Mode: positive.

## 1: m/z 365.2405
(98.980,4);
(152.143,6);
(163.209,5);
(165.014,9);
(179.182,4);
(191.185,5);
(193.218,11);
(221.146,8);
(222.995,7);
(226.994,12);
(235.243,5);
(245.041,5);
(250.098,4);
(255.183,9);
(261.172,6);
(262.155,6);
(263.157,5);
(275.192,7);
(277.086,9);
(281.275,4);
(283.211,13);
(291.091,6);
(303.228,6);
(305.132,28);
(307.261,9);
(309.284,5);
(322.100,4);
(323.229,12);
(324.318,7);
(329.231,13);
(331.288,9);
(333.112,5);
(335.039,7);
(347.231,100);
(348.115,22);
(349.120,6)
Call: Mass differences fit H2O to 347.231, C2H2O to 323.229. By mass alone: 152.143 C10H18N+. No confident formula. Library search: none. RT = 1888 s

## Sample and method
Species: Homo sapiens
Mass spectrometer: LTQ Orbitrap Velos
Study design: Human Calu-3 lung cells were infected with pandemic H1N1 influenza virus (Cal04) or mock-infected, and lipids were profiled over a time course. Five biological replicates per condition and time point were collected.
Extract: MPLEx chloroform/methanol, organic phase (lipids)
Time: 0 h
Material: cultured lung cells, lipid extract
Strain: Calu-3
Method: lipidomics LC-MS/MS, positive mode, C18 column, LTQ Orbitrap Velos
Treatment: mock infection
Study: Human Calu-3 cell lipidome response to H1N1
Tags: omics, lipidomics, H7N9
MassIVE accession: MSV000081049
